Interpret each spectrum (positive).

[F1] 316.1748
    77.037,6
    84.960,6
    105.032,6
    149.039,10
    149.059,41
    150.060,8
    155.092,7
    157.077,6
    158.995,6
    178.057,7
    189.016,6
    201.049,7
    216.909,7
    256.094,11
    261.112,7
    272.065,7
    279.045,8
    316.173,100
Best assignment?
Ion formula probably C15H26NO6+. The call may need more than this one scan. Eluted at 1.5 min.

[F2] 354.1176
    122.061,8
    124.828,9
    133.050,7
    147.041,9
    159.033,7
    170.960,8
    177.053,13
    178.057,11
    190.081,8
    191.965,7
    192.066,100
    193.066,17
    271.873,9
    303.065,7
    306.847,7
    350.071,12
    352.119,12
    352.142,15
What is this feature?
Likely formula C16H19NO8 ([M+H]+, ion C16H20NO8+). This scan alone may not settle the call. Eluted at 1.5 min.
Assigned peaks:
m/z 122.061 C7H8NO+
m/z 133.050 C5H9O4+
m/z 177.053 C10H9O3+
m/z 192.066 C10H10NO3+
m/z 193.066 C14H9O+

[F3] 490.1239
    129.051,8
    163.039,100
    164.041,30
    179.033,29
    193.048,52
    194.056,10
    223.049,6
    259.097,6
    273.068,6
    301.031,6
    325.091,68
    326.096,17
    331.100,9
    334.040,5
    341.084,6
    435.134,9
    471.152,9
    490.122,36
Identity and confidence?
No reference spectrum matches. No confident formula. Eluted at 1.6 min.

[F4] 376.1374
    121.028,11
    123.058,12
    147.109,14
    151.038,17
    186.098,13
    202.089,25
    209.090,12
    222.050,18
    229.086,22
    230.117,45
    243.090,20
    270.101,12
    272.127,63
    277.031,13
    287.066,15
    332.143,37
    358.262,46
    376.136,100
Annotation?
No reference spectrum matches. No confident formula. Eluted at 1.8 min.

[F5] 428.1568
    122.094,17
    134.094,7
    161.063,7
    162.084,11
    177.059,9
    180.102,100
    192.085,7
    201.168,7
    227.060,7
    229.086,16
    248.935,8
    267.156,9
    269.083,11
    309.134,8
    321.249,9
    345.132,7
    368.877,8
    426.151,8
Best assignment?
Ion formula probably C19H26NO10+. This ion alone may not settle the call. Eluted at 2.2 min.
Assigned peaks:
m/z 180.102 C10H14NO2+
m/z 192.085 C7H14NO5+
m/z 229.086 C14H13O3+
m/z 309.134 C16H21O6+

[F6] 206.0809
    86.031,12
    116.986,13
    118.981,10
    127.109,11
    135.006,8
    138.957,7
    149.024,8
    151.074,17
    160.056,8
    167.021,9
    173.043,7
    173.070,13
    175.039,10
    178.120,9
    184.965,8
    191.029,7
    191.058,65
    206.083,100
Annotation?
Ion formula probably C11H12NO3+. Eluted at 2.8 min.

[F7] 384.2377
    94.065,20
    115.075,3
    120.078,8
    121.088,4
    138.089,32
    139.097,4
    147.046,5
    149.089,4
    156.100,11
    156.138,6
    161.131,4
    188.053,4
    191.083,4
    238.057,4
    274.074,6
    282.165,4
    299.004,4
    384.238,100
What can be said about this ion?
Likely formula C20H33NO6 ([M+H]+, ion C20H34NO6+). Eluted at 2.9 min.

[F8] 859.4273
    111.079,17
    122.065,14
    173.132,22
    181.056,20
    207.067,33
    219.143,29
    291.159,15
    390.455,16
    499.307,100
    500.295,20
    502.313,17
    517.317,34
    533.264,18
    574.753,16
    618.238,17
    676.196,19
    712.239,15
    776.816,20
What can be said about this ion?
Ion formula probably C42H67O18+. This scan alone may not settle the call. Much of the strong signal is not assigned to this ion. Eluted at 3.0 min.

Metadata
Organism or sample type: Citrus sinensis
MS platform: maXis 4G
Preparation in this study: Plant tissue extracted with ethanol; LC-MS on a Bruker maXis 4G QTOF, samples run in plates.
Sample metadata: hlb disease rating: 4.5; genotype: rootstock: 897 (Cleo x Flying Dragon Trifoliate); material: Roots; strain: Ruby Red; health: Sick
Title: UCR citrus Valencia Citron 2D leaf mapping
